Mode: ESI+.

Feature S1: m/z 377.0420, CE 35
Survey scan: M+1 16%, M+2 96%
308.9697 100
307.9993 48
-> Reads as inorganic or metal-containing ion. This scan alone may not settle the call. (p = 0.78). Observed at 55.2 min.

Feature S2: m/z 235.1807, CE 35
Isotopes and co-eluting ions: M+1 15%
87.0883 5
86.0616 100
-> Best ion formula, uncertain: C14H23N2O+. (p = 0.57). Observed at 55.2 min.
Fragment ions: 86.0616 C4H8NO+ (C10H15N lost)

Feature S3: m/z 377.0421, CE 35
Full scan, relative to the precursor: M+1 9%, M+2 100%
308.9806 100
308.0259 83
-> Reads as inorganic or metal-containing ion. This scan alone may not settle the call. (p = 0.78). Observed at 55.2 min.

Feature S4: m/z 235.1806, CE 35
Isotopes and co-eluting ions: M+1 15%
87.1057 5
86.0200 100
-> Best ion formula, uncertain: C14H23N2O+. Much of the strong signal is not assigned to this ion. Observed at 55.2 min.

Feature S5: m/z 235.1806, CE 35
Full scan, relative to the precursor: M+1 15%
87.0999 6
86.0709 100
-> Best ion formula, uncertain: C14H23N2O+. Much of the strong signal is not assigned to this ion. Observed at 55.3 min.

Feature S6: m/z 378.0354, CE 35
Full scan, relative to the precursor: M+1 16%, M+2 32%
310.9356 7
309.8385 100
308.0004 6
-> Reads as inorganic or metal-containing ion. This scan alone may not settle the call. (p = 0.78). Observed at 55.3 min.

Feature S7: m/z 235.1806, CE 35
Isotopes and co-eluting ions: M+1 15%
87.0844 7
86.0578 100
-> Best ion formula, uncertain: C14H23N2O+. Much of the strong signal is not assigned to this ion. Observed at 55.3 min.

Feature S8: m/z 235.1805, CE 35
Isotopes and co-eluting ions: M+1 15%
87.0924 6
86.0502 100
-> Best ion formula, uncertain: C14H23N2O+. Much of the strong signal is not assigned to this ion. Observed at 55.3 min.

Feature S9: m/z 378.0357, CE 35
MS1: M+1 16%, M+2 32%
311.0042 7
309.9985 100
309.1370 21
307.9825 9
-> Reads as inorganic or metal-containing ion. This scan alone may not settle the call. (p = 0.78). Observed at 55.5 min.

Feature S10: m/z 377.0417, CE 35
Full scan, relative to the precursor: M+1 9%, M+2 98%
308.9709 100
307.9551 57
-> Reads as inorganic or metal-containing ion. This scan alone may not settle the call. (p = 0.78). Observed at 55.6 min.

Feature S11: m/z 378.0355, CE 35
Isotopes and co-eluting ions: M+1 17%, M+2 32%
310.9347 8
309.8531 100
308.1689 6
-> Reads as inorganic or metal-containing ion. This scan alone may not settle the call. (p = 0.78). Observed at 55.6 min.

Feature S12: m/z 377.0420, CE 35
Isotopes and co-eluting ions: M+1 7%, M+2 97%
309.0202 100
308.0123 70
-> Reads as inorganic or metal-containing ion. This scan alone may not settle the call. (p = 0.78). Observed at 55.6 min.

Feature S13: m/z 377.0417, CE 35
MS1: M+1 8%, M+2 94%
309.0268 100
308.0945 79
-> Reads as inorganic or metal-containing ion. This scan alone may not settle the call. (p = 0.78). Observed at 55.6 min.

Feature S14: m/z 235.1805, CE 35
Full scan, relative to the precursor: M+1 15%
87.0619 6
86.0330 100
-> Best ion formula, uncertain: C14H23N2O+. Much of the strong signal is not assigned to this ion. Observed at 55.6 min.

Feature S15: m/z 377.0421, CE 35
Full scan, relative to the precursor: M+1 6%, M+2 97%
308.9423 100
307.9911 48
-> Reads as inorganic or metal-containing ion. This scan alone may not settle the call. (p = 0.78). Observed at 55.7 min.

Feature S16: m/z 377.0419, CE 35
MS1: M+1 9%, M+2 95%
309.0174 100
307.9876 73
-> Reads as inorganic or metal-containing ion. This scan alone may not settle the call. (p = 0.78). Observed at 55.7 min.

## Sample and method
Listed for the study as a whole: Jatropha curcas, blank sample
Acquired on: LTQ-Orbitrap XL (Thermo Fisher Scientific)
Sample: isolate: KDRI2022_SE15_JC0002; tissue: fruit; dev stage: stage 2
Project: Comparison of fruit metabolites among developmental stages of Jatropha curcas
